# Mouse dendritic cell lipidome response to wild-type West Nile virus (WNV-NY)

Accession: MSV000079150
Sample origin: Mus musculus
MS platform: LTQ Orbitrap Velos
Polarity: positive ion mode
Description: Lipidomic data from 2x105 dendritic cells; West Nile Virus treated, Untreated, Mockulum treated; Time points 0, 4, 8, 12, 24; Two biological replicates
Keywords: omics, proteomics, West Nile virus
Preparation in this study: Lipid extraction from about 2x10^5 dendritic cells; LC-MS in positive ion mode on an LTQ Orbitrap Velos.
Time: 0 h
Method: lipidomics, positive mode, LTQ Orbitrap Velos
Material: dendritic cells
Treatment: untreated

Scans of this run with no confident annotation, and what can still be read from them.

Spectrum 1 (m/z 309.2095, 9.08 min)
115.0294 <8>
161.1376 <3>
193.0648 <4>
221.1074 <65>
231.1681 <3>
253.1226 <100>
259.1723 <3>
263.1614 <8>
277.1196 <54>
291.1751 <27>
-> The ion is C18H29O4+. This scan alone may not settle the call. Much of the strong signal is not assigned to this ion.

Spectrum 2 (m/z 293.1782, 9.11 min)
111.0453 <5> = C6H7O2+ (C11H18O2 lost)
153.0562 <9> = C8H9O3+ (C9H16O lost)
167.1084 <9> = C10H15O2+ (C7H10O2 lost)
181.0514 <38> = C9H9O4+ (C8H16 lost)
191.1086 <8> = C12H15O2+ (C5H10O2 lost)
195.1038 <4>
209.1194 <58> = C12H17O3+ (C5H8O lost)
219.1039 <9> = C13H15O3+ (C4H10O lost)
237.1147 <100> = C13H17O4+ (C4H8 lost)
265.1827 <17> = C16H25O3+ (CO lost)
275.2225 <10>
293.1773 <10> = C17H25O4+ (precursor)
-> Likely formula C17H24O4 ([M+H]+, ion C17H25O4+).

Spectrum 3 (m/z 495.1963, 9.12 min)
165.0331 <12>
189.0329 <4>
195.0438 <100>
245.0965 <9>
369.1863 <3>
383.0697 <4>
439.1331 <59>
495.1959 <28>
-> Losses from the precursor: C4H8 to 439.1331. Ranked ion formulas (unconfirmed): C21H37O9P2+ 0.09. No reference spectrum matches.

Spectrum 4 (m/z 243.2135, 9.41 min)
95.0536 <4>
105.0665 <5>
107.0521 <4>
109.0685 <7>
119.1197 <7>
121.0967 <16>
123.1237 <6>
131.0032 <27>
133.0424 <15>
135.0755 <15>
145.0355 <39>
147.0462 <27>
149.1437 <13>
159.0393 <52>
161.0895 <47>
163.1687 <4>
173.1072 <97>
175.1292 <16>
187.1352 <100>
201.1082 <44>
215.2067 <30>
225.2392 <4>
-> No formula scored well. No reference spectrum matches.

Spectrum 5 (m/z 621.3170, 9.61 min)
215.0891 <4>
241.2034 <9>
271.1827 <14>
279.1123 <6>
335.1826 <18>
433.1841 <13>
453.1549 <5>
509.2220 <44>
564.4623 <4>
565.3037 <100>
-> The ion is C33H51O7P2+. This scan alone may not settle the call. Much of the strong signal is not assigned to this ion.

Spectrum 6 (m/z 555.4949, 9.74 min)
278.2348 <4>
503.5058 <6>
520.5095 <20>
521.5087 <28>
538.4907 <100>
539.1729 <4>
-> Ion formula probably C36H63N2O2+. This ion alone may not settle the call.

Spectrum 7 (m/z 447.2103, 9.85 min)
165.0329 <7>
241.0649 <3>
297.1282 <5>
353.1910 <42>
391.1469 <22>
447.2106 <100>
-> Losses from the precursor: C4H8 to 391.1469. Ranked ion formulas (unconfirmed): C22H31N4O4S+ 0.10. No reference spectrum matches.

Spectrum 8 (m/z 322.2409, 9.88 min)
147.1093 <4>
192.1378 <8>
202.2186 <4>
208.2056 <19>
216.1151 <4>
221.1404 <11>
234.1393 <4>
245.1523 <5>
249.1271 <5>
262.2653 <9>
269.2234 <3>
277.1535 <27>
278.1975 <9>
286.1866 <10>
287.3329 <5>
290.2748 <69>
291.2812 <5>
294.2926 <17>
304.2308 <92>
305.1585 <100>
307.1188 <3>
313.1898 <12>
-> Ion formula probably C19H32NO3+. This scan alone may not settle the call. Much of the strong signal is not assigned to this ion.
